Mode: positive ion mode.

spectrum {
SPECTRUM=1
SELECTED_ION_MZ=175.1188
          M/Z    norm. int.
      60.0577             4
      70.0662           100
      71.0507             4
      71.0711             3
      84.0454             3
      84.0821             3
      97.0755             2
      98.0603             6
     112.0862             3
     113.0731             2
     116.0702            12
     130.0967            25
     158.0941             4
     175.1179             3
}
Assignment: [M+H]+ of C6H14N4O2, probably Arginine, NC(N)=NCCCC(N)C(=O)O. Elutes at 0.2 min.

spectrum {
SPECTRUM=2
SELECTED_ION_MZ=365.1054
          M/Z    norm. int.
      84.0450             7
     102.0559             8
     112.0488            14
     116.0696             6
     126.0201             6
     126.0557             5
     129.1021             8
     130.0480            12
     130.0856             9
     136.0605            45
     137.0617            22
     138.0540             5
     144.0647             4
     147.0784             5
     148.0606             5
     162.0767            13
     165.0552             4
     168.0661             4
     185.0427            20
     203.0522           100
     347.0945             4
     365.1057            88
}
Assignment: Ion C12H22NaO11+, likely [M+Na]+ of C12H22O11; structure open. Likely class: Organooxygen compounds. (p = 0.72). Elutes at 0.3 min.
Peaks: 365.1057 C12H22NaO11+ precursor; 203.0522 C6H12NaO6+ (loss of C6H10O5); 185.0427 C6H10NaO5+ (loss of C6H12O6); 147.0784 C8H12NaO+

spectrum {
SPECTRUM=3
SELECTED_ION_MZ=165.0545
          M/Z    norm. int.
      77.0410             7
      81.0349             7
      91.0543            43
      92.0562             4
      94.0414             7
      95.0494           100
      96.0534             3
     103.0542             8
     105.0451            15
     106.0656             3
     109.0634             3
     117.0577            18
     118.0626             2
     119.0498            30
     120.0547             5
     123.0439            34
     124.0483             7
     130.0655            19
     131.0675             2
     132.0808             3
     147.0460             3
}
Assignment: The ion is C9H9O3+. This scan alone may not settle the call. (p = 0.98). Elutes at 0.3 min.
Peaks: 123.0439 C7H7O2+ (loss of C2H2O); 119.0498 C8H7O+ (loss of CH2O2); 103.0542 C8H7+ (loss of CH2O3); 95.0494 C6H7O+ (loss of C3H2O2); 91.0543 C7H7+ (loss of C2H2O3)

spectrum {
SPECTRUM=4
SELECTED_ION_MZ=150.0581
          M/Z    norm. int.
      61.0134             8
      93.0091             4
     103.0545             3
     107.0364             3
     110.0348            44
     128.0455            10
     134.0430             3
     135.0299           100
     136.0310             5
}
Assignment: The ion is C5H12NO2S+. This scan alone may not settle the call. Much of the strong signal is not assigned to this ion. Elutes at 0.3 min.

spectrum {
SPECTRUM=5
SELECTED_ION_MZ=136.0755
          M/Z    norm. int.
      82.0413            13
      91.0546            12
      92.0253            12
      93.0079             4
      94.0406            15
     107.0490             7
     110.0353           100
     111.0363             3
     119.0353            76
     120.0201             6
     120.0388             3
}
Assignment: The ion is C8H10NO+. This scan alone may not settle the call. Elutes at 0.3 min.

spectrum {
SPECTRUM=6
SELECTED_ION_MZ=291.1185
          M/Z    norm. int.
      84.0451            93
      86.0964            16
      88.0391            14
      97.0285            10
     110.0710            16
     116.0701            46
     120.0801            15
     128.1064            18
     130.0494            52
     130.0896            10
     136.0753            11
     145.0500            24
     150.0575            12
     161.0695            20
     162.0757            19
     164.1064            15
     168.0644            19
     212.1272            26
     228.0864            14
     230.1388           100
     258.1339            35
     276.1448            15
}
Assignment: Ion C11H19N2O7+, likely [M+H]+ of C11H18N2O7; structure open. Likely class: Carboxylic acids and derivatives. (p = 0.93). Elutes at 0.4 min.
Peaks: 228.0864 C10H14NO5+ (loss of CH5NO2); 164.1064 C10H14NO+ (loss of CH5NO6); 162.0757 C6H12NO4+ (loss of C5H7NO3); 145.0500 C6H9O4+ (loss of C5H10N2O3); 136.0753 C8H10NO+ (loss of C3H9NO6); 130.0494 C5H8NO3+ (loss of C6H11NO4); 128.1064 C7H14NO+ (loss of C4H5NO6); 116.0701 C5H10NO2+ (loss of C6H9NO5); 97.0285 C5H5O2+ (loss of C6H14N2O5); 88.0391 C3H6NO2+; 86.0964 C5H12N+; 84.0451 C4H6NO+
Possible structures for C11H18N2O7 [M+H]+ (probability): COC(=O)CCC(NC(=O)CCC(N)C(=O)O)C(=O)O (in silico) (0.15); NC(=O)CCC(NC(CCCC(=O)O)C(=O)O)C(=O)O (0.06); other (0.79)

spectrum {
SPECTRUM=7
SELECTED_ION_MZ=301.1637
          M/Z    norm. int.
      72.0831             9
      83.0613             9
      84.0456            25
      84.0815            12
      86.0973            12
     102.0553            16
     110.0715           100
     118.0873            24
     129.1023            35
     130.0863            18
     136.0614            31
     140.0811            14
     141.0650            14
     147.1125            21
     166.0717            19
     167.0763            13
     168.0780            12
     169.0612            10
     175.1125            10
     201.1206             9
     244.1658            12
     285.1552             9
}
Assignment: By mass alone: 147.1125 C6H15N2O2+, 140.0811 C6H10N3O+, 130.0863 C6H12NO2+, 110.0715 C5H8N3+, 102.0553 C4H8NO2+. Possible markers: 110.0715 (histidine immonium). Elutes at 0.4 min.

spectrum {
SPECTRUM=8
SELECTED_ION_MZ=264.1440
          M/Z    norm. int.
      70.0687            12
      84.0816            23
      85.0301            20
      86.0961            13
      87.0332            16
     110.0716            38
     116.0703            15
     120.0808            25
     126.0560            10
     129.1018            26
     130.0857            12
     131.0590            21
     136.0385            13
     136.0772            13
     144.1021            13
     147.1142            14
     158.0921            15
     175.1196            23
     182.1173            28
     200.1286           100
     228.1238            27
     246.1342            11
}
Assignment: Best ion formula, uncertain: C11H22NO6+. (p = 0.86). Elutes at 0.4 min.
Peaks: 246.1342 C11H20NO5+ (loss of H2O); 228.1238 C11H18NO4+ (loss of 2 H2O); 200.1286 C10H18NO3+ (loss of CH2O2 + H2O); 182.1173 C10H16NO2+ (loss of CH6O4); 144.1021 C7H14NO2+ (loss of C4H8O4); 136.0385 C7H6NO2+ (loss of C4H16O4); 130.0857 C6H12NO2+ (loss of C5H10O4); 116.0703 C5H10NO2+ (loss of C6H12O4); 86.0961 C5H12N+ (loss of C6H10O6); 84.0816 C5H10N+ (loss of C6H12O6)

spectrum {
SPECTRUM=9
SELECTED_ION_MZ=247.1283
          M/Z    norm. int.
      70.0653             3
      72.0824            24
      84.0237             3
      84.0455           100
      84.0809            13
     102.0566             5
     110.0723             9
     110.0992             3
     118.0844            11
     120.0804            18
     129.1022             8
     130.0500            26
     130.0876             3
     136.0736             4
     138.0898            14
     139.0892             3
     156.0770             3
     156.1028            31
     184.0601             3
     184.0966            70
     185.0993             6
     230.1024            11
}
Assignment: Ion C10H19N2O5+, likely [M+H]+ of C10H18N2O5; structure open. Likely class: Carboxylic acids and derivatives. This scan alone may not settle the call. (p = 0.89). Elutes at 0.5 min.
Peaks: 230.1024 C10H16NO5+ (loss of NH3); 184.0966 C9H14NO3+ (loss of CH5NO2); 156.1028 C8H14NO2+ (loss of C2H5NO3); 130.0500 C5H8NO3+ (loss of C5H11NO2); 84.0809 C5H10N+ (loss of C5H9NO5)
Possible structures for C10H18N2O5 [M+H]+ (probability): gamma-glutamylvaline, CC(C)C(NC(=O)CCC(N)C(=O)O)C(=O)O (0.36); 2-amino-5-[[(1S)-1-carboxybutyl]amino]-5-oxopentanoic acid, CCCC(NC(=O)CCC(N)C(=O)O)C(=O)O (0.04); other (0.60)

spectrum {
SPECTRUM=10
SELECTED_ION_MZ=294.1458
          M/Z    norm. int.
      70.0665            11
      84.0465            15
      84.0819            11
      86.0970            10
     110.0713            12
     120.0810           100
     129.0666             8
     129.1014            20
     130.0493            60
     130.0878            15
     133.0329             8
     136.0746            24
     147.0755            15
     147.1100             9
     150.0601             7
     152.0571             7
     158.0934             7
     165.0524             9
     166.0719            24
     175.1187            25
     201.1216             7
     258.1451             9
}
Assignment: [M+H]+ of C14H19N3O4; probably Phe-Gln, NC(=O)CCC(NC(=O)C(N)Cc1ccccc1)C(=O)O or a near isomer. Likely class: Carboxylic acids and derivatives. This scan alone may not settle the call. (p = 0.87). Elutes at 0.5 min.
Peaks: 147.0755 C5H11N2O3+ (loss of C9H9NO); 130.0493 C5H8NO3+ (loss of C9H12N2O); 129.0666 C5H9N2O2+ (loss of C9H11NO2); 110.0713 C5H8N3+ (loss of C9H12O4); 86.0970 C5H12N+
Possible structures for C14H19N3O4 [M+H]+ (probability): Phe-Gln, NC(=O)CCC(NC(=O)C(N)Cc1ccccc1)C(=O)O (0.87); other (0.13)

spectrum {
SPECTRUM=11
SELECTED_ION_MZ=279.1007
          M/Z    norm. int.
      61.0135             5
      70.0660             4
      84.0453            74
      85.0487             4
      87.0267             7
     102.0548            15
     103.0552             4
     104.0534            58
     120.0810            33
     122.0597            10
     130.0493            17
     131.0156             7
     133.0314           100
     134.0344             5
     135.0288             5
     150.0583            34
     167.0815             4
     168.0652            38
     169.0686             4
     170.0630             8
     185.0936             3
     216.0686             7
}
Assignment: [M+H]+ of C10H18N2O5S, probably gamma-Glutamylmethionine, CSCCC(NC(=O)CCC(N)C(=O)O)C(=O)O. Likely class: Carboxylic acids and derivatives. (p = 0.78). Elutes at 0.5 min.
Peaks: 216.0686 C9H14NO3S+ (loss of CH5NO2); 170.0630 C8H12NOS+ (loss of C2H7NO4); 168.0652 C8H10NO3+ (loss of C2H9NO2S); 167.0815 C8H11N2O2+ (loss of C2H8O3S); 150.0583 C5H12NO2S+ (piece *NC(CCSC)C(=O)O); 135.0288 C4H7O5+ (loss of C6H12N2S); 133.0314 C5H9O2S+ (piece *C(CCSC)C(=O)O); 131.0156 C5H7O2S+ (loss of C5H12N2O3); 130.0493 C5H8NO3+ (piece *C(=O)CCC(N)C(=O)O); 122.0597 C7H8NO+ (loss of C3H11NO4S); 104.0534 C4H10NS+ (loss of C6H9NO5); 102.0548 C4H8NO2+ (piece *CCC(N)C(=O)O); 87.0267 C4H7S+ (loss of C6H12N2O5); 84.0453 C4H6NO+ (loss of C6H13NO4S)
Possible structures for C10H18N2O5S [M+H]+ (probability): gamma-Glutamylmethionine, CSCCC(NC(=O)CCC(N)C(=O)O)C(=O)O (0.78); other (0.22)

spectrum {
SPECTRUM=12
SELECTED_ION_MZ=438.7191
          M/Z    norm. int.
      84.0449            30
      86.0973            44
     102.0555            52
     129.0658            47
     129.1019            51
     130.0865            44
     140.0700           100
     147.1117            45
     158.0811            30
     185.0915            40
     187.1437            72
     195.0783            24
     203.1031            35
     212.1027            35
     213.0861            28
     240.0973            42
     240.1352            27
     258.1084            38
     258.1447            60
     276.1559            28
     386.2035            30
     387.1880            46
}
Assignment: By mass alone: 158.0811 C7H12NO3+, 130.0865 C6H12NO2+, 129.0658 C5H9N2O2+, 102.0555 C4H8NO2+, 84.0449 C4H6NO+. Possible markers: 84.0449 (glutamate or glutamine fragment). Elutes at 0.6 min.

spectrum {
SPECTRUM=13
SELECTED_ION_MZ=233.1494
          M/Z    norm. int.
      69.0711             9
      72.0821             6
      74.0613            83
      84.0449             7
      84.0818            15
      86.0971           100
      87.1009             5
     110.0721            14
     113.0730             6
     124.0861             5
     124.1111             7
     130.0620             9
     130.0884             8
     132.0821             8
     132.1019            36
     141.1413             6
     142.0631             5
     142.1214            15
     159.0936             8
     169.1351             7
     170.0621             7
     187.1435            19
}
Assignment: Ion C10H21N2O4+, likely [M+H]+ of C10H20N2O4; structure open. Likely class: Carboxylic acids and derivatives. This scan alone may not settle the call. (p = 0.83). Elutes at 0.6 min.
Peaks: 187.1435 C9H19N2O2+ (loss of CH2O2); 132.1019 C6H14NO2+ (loss of C4H7NO2); 124.1111 C8H14N+ (loss of C2H7NO4); 86.0971 C5H12N+ (loss of C5H9NO4); 84.0449 C4H6NO+ (loss of C6H15NO3)

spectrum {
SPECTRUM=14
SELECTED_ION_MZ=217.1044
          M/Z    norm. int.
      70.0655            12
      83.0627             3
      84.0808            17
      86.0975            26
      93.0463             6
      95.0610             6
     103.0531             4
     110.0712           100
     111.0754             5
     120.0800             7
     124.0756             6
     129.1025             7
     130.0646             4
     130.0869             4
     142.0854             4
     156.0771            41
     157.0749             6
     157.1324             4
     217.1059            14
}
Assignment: By mass alone: 124.0756 C7H10NO+, 110.0712 C5H8N3+, 84.0808 C5H10N+, 70.0655 C4H8N+. Possible markers: 110.0712 (histidine immonium), 84.0808 (lysine or pipecolate immonium). Elutes at 0.6 min.

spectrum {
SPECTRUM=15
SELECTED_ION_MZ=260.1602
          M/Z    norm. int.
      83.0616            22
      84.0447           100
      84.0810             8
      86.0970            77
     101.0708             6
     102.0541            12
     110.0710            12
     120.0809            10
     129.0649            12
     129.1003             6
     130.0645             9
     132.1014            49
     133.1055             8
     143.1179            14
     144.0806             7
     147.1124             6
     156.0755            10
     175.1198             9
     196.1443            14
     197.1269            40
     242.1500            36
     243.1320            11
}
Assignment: [M+H]+ of C11H21N3O4; a weak lead is Gln-Leu, CC(C)CC(NC(=O)C(N)CCC(N)=O)C(=O)O or something close to it. Likely class: Carboxylic acids and derivatives. (p = 0.53). Elutes at 0.6 min.
Peaks: 242.1500 C11H20N3O3+ (loss of H2O); 196.1443 C10H18N3O+ (loss of CH2O2 + H2O); 147.1124 C6H15N2O2+ (loss of C5H7NO2); 144.0806 C10H10N+ (loss of CH12N2O4); 143.1179 C7H15N2O+ (loss of C4H7NO3); 132.1014 C6H14NO2+ (loss of C5H8N2O2); 130.0645 C9H8N+ (loss of C2H14N2O4); 129.0649 C5H9N2O2+ (loss of C6H13NO2); 110.0710 C5H8N3+ (loss of C6H14O4); 102.0541 C4H8NO2+ (loss of C7H14N2O2); 101.0708 C4H9N2O+ (loss of C7H13NO3); 86.0970 C5H12N+ (loss of C6H10N2O4); 84.0810 C5H10N+ (loss of C6H12N2O4); 84.0447 C4H6NO+ (loss of C7H16N2O3)
Possible structures for C11H21N3O4 [M+H]+ (probability): Gln-Leu, CC(C)CC(NC(=O)C(N)CCC(N)=O)C(=O)O (0.53); Gln-Ile, CCC(C)C(NC(=O)C(N)CCC(N)=O)C(=O)O (0.05); other (0.42)

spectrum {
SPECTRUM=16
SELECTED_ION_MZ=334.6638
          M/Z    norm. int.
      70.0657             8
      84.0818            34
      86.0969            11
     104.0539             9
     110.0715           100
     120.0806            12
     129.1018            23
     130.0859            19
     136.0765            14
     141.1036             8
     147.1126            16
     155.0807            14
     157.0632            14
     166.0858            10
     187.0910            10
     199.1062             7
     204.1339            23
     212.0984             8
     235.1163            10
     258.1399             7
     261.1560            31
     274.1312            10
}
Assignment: By mass alone: 130.0859 C6H12NO2+, 110.0715 C5H8N3+, 86.0969 C5H12N+, 70.0657 C4H8N+. Possible markers: 110.0715 (histidine immonium). Elutes at 0.6 min.

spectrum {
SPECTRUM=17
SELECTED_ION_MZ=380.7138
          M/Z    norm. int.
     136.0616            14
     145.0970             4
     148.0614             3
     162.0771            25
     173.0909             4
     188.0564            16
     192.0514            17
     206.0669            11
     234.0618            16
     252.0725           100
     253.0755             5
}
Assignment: By mass alone: 162.0771 C7H8N5+, 136.0616 C5H6N5+. Elutes at 0.7 min.

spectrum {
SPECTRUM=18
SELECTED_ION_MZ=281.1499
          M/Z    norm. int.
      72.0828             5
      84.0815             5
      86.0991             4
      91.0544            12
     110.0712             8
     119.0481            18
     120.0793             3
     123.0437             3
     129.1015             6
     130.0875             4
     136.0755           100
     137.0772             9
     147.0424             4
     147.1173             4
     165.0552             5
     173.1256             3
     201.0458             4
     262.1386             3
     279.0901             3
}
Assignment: Ion C14H21N2O4+, likely [M+H]+ of C14H20N2O4; structure open. Likely class: Carboxylic acids and derivatives. This scan alone may not settle the call. (p = 0.92). Elutes at 0.7 min.
Peaks: 165.0552 C9H9O3+ (loss of C5H12N2O); 136.0755 C8H10NO+ (loss of C6H11NO3); 91.0544 C7H7+ (loss of C7H14N2O4); 84.0815 C5H10N+ (loss of C9H11NO4)
Possible structures for C14H20N2O4 [M+H]+ (probability): Val-Tyr, CC(C)C(N)C(=O)NC(Cc1ccc(O)cc1)C(=O)O (0.30); CCCC(N)C(=O)NC(Cc1ccc(O)cc1)C(=O)O (0.04); other (0.66)

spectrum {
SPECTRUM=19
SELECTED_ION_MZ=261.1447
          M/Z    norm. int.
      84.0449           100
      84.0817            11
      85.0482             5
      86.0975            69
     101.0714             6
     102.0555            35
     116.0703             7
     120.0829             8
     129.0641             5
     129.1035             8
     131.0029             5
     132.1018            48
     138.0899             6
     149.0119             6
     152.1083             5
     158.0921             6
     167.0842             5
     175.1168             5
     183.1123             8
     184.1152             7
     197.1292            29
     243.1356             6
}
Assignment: Ion C11H21N2O5+, likely [M+H]+ of C11H20N2O5; structure open. Likely class: Carboxylic acids and derivatives. This scan alone may not settle the call. (p = 0.71). Elutes at 0.7 min.
Peaks: 197.1292 C10H17N2O2+ (loss of CH2O2 + H2O); 183.1123 C9H15N2O2+ (loss of C2H6O3); 132.1018 C6H14NO2+ (loss of C5H7NO3); 116.0703 C5H10NO2+ (loss of C6H11NO3); 102.0555 C4H8NO2+ (loss of C7H13NO3); 101.0714 C4H9N2O+ (loss of C7H12O4); 84.0817 C5H10N+ (loss of C6H11NO5); 84.0449 C4H6NO+ (loss of C7H15NO4)

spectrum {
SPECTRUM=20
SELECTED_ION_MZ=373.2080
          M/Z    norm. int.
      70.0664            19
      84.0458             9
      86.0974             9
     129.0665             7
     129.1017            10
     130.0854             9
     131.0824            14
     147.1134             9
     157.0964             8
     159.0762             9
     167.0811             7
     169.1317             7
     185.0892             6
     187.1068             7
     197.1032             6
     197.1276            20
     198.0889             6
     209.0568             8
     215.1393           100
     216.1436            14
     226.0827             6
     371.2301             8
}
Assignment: Ion C16H29N4O6+, likely [M+H]+ of C16H28N4O6; structure open. (p = 0.84). Elutes at 0.7 min.
Peaks: 226.0827 C9H12N3O4+ (loss of C7H17NO2); 215.1393 C10H19N2O3+ (loss of C6H10N2O3); 197.1276 C10H17N2O2+ (loss of C6H12N2O4); 197.1032 C8H13N4O2+ (loss of C8H16O4); 187.1068 C8H15N2O3+ (loss of C8H14N2O3); 167.0811 C8H11N2O2+; 159.0762 C6H11N2O3+; 157.0964 C7H13N2O2+; 147.1134 C6H15N2O2+; 131.0824 C5H11N2O2+; 130.0854 C6H12NO2+; 129.0665 C5H9N2O2+; 86.0974 C5H12N+

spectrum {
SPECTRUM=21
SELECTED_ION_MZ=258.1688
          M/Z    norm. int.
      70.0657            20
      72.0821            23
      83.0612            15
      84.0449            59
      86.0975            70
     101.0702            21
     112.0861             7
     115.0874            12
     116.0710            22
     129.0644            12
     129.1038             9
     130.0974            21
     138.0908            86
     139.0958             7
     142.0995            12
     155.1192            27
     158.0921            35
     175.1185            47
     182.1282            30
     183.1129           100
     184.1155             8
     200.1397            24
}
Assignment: Best ion formula, uncertain: C13H24NO4+. The call may need more than this one scan. Elutes at 0.8 min.

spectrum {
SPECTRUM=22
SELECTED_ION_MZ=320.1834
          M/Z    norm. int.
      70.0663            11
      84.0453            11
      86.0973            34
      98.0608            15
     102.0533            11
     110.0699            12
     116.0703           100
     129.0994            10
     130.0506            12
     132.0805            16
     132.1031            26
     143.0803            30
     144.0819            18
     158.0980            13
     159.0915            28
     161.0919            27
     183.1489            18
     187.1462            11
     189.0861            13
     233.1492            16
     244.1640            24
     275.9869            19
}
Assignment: By mass alone: 161.0919 C6H13N2O3+, 159.0915 C10H11N2+, 116.0703 C5H10NO2+. Possible markers: 159.0915 (tryptophan immonium). Elutes at 0.8 min.

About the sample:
Organism: Mus musculus
Instrument: impact
Study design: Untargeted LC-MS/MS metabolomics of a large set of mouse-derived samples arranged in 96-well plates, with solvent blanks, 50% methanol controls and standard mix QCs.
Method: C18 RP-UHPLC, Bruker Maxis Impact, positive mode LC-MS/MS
Tags: GNPS, Metabolomics, mus musculus
